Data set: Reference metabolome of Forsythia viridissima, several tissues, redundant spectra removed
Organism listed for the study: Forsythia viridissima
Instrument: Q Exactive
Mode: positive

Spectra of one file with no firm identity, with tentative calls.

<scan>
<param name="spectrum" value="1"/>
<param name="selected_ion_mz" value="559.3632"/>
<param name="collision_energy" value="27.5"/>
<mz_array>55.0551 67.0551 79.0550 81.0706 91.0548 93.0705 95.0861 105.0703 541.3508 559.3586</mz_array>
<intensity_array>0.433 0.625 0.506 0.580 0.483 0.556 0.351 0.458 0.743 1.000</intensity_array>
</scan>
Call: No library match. Formula: undetermined. Fragments with one fitting formula: 105.0703 C8H9+, 95.0861 C7H11+, 93.0705 C7H9+, 91.0548 C7H7+, 81.0706 C6H9+. Possible markers: 91.0548 (benzyl or tropylium).

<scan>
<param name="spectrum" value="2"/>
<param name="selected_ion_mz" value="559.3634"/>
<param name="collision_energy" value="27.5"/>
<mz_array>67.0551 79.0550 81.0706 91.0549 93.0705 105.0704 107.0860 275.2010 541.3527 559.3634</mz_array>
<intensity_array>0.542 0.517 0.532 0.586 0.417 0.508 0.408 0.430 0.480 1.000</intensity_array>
<ann>"C5H7+" "C6H7+" "C6H9+" "C7H7+" "C7H9+" "C8H9+" "C8H11+" "C18H27O2+" "C33H49O6+ (loss of H2O)" "C33H51O7+ (precursor)"</ann>
</scan>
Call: Tentative composition C33H51O7+. Estimated probability 0.81.

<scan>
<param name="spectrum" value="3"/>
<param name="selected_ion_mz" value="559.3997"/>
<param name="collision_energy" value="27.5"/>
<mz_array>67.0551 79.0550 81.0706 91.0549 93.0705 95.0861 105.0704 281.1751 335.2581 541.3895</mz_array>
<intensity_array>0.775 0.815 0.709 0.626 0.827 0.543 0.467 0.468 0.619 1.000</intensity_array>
<ann>"C5H7+" "C6H7+" "C6H9+" "C7H7+" "C7H9+" "C7H11+" "C8H9+" "C16H25O4+" "C21H35O3+" "C34H53O5+ (loss of H2O)"</ann>
</scan>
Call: Tentative composition C34H55O6+. Estimated probability 0.81.

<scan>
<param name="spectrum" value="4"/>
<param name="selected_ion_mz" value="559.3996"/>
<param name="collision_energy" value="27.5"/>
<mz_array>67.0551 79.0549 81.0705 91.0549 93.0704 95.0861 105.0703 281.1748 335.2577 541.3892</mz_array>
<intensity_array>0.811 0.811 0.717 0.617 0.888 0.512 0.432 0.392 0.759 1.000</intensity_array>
<ann>"C5H7+" "C6H7+" "C6H9+" "C7H7+" "C7H9+" "C7H11+" "C8H9+" "C16H25O4+" "" "C34H53O5+ (loss of H2O)"</ann>
</scan>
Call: Tentative composition C34H55O6+. Estimated probability 0.81.

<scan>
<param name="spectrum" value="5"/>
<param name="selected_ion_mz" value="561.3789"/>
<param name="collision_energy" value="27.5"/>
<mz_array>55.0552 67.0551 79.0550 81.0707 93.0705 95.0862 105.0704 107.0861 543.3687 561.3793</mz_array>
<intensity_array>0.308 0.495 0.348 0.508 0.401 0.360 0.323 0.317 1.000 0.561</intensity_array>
<ann>"C4H7+" "C5H7+" "C6H7+" "C6H9+" "C7H9+" "C7H11+" "C8H9+" "C8H11+" "C33H51O6+ (loss of H2O)" "C33H53O7+ (precursor)"</ann>
</scan>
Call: Likely formula C33H52O7 ([M+H]+, ion C33H53O7+). Estimated probability 0.75.

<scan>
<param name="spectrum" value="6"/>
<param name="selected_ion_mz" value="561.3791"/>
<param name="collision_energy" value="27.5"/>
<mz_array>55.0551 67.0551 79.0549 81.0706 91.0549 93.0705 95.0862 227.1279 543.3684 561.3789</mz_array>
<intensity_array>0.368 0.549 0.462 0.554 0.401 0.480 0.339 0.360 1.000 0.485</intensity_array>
<ann>"C4H7+" "C5H7+" "C6H7+" "C6H9+" "C7H7+" "C7H9+" "C7H11+" "C12H19O4+" "C33H51O6+ (loss of H2O)" "C33H53O7+ (precursor)"</ann>
</scan>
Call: Likely formula C33H52O7 ([M+H]+, ion C33H53O7+). Estimated probability 0.74.

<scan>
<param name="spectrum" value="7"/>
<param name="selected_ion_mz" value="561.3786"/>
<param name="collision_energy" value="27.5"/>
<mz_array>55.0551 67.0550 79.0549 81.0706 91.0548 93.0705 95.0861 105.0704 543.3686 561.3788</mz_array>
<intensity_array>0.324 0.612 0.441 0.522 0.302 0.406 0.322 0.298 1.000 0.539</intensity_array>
<ann>"C4H7+" "C5H7+" "C6H7+" "C6H9+" "C7H7+" "C7H9+" "C7H11+" "C8H9+" "C33H51O6+ (loss of H2O)" "C33H53O7+ (precursor)"</ann>
</scan>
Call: Likely formula C33H52O7 ([M+H]+, ion C33H53O7+). Estimated probability 0.74.

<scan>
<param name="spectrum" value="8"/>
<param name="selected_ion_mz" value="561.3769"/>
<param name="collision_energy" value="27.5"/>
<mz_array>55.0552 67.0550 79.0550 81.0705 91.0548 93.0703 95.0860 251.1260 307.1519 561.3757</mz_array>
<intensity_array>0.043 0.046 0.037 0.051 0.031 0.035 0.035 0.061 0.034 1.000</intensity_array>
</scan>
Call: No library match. Formula: undetermined. Fragments with one fitting formula: 95.0860 C7H11+, 93.0703 C7H9+, 91.0548 C7H7+, 81.0705 C6H9+. Possible markers: 91.0548 (benzyl or tropylium).
